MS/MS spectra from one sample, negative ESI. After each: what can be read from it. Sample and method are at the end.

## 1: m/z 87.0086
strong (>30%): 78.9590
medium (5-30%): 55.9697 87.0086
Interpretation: Composition C3H3O3-; not identified further. This scan alone may not settle the call. The spectrum may be mixed. RT 20.2 min. CE 40.

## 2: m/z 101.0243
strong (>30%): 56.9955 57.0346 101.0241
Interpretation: Composition C4H5O3-; not identified further. This scan alone may not settle the call. The spectrum may be mixed. RT 20.1 min. CE 40.

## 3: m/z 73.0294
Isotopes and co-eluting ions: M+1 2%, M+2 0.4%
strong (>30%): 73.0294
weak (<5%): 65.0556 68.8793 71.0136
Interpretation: Likely formula C3H6O2 ([M-H]-, ion C3H5O2-). RT 20.1 min. CE 40.

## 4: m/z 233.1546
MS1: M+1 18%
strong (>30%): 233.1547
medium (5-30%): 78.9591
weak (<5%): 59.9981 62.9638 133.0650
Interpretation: Best ion formula, uncertain: C15H21O2-. RT 20.3 min. CE 40.

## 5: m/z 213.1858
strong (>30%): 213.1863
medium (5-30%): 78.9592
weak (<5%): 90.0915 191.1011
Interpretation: Composition C13H25O2-; not identified further. RT 20.2 min. CE 40.

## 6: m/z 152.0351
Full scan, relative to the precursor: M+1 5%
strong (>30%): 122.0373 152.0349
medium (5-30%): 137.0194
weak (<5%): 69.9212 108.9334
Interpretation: Likely formula C7H7NO3 ([M-H]-, ion C7H6NO3-). RT 20.0 min. CE 40.

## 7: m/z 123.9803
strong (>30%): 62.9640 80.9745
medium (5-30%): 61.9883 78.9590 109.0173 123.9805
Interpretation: Mass differences fit HNCO to 80.9745. No formula scored well. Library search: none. The spectrum may be mixed. RT 20.3 min. CE 40.

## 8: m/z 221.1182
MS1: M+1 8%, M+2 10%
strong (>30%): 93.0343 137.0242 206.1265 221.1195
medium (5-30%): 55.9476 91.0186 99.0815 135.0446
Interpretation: [M-H]- of C13H18O3; a weak lead is Hexyl salicylate, CCCCCCOC(=O)c1ccccc1O or something close to it. Likely class: Benzene and substituted derivatives. RT 20.3 min. CE 40.
Candidates for C13H18O3 [M-H]-, with the chance of each: Hexyl salicylate, CCCCCCOC(=O)c1ccccc1O 41%; other 59%
Peaks: 93.0343: C6H5O-; 99.0815: C6H11O-; 135.0446: C8H7O2- (C5H10O lost); 137.0242: C7H5O3- (C6H12 lost); 221.1195: C13H17O3- (precursor)

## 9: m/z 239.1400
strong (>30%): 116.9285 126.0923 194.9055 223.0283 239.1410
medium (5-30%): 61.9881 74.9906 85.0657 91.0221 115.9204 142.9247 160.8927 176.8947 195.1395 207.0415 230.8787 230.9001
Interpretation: No formula scored well. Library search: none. The spectrum may be mixed. RT 20.0 min. CE 40.

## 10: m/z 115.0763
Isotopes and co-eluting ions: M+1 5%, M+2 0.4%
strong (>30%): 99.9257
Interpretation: Best ion formula, uncertain: C6H11O2-. Much of the strong signal is not assigned to this ion. RT 20.3 min. CE 40.

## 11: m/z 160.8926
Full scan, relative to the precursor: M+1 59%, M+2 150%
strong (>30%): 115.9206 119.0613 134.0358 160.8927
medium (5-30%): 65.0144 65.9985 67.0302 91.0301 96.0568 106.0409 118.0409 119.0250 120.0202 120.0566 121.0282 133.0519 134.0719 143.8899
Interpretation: Likely inorganic or metal-containing ion. This scan alone may not settle the call. RT 20.1 min. CE 40.

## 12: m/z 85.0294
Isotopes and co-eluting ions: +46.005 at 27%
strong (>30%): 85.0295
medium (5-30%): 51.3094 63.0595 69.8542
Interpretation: Composition C4H5O2-; not identified further. This scan alone may not settle the call. RT 20.0 min. CE 40.

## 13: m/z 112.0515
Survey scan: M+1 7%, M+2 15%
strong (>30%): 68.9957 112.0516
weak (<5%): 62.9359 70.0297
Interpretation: Likely formula C4H7N3O ([M-H]-, ion C4H6N3O-). RT 20.2 min. CE 40.

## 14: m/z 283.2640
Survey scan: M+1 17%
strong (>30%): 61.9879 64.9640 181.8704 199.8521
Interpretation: Composition C18H35O2-; not identified further. Much of the strong signal is not assigned to this ion. RT 20.3 min. CE 40.

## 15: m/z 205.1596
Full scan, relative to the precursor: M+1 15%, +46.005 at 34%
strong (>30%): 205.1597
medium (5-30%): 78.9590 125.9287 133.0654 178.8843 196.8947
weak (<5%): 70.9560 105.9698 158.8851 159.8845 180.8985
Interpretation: Best ion formula, uncertain: C14H21O-. This spectrum alone may not be enough to confirm it. RT 20.0 min. CE 40.

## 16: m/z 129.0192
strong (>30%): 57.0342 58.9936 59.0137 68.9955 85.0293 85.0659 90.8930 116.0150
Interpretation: Composition C5H5O4-; not identified further. The spectrum may be mixed. RT 20.3 min. CE 40.

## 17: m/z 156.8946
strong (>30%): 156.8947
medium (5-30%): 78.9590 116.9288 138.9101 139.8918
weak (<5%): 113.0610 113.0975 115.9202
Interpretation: Likely inorganic or metal-containing ion. The spectrum may be mixed. RT 20.1 min. CE 40.

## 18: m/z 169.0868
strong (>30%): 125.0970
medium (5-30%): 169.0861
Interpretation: Likely formula C9H14O3 ([M-H]-, ion C9H13O3-). This scan alone may not settle the call. The spectrum may be mixed. RT 20.1 min. CE 40.
Candidates for C9H14O3 [M-H]-, with the chance of each: CC(=O)C1CC(C(=O)O)C1(C)C 5%; other 95%
Peaks: 125.0970: C8H13O- (CO2 lost); 169.0861: C9H13O3- (precursor)

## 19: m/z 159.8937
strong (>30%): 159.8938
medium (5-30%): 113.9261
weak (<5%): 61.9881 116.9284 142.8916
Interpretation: Likely inorganic or metal-containing ion. RT 20.0 min. CE 40.

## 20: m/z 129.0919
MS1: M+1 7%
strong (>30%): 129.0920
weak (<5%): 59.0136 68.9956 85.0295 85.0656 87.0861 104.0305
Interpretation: Likely formula C7H14O2 ([M-H]-, ion C7H13O2-). RT 20.1 min. CE 40.
Candidates for C7H14O2 [M-H]-, with the chance of each: 3,4-dimethyl valeric acid, CC(C)C(C)CC(=O)O 6%; 2,2-Dimethylpentanoic acid, CCCC(C)(C)C(=O)O 6%; CCCC(C)CC(=O)O 4%; other 84%
Peaks: 59.0136: C2H3O2- (C5H10 lost); 85.0295: C4H5O2- (C3H8 lost); 85.0656: C5H9O- (C2H4O lost); 129.0920: C7H13O2- (precursor)

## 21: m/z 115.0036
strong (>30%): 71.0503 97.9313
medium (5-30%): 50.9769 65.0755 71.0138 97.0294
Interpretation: Composition C4H3O4-; not identified further. The spectrum may be mixed. RT 20.0 min. CE 40.

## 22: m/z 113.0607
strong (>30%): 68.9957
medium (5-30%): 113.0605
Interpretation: Likely formula C6H10O2 ([M-H]-, ion C6H9O2-). Much of the strong signal is not assigned to this ion. The spectrum may be mixed. RT 20.0 min. CE 40.

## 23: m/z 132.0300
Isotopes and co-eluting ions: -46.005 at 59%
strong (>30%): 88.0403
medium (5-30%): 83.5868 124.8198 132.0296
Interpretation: Composition C4H6NO4-; not identified further. This scan alone may not settle the call. RT 20.2 min. CE 40.
Peaks: 88.0403: C3H6NO2- (CO2 lost); 132.0296: C4H6NO4- (precursor)

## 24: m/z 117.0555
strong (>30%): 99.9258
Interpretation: Composition C5H9O3-; not identified further. Another ion of the same compound would help confirm this. The spectrum may be mixed. RT 20.2 min. CE 40.

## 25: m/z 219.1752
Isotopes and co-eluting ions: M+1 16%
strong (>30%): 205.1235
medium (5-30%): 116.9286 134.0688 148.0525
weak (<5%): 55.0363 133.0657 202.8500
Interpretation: Best ion formula, uncertain: C15H23O-. Much of the strong signal is not assigned to this ion. RT 20.2 min. CE 40.

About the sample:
Instrument: Thermo Q Exactive HF-X Orbitrap
Sample metadata: run type: pooled QC; method: data-dependent MS/MS, negative mode; chromatography: HILIC; SeQuant ZIC- pHILIC (150 x 2.1mm,5um); material: Brain
Dataset: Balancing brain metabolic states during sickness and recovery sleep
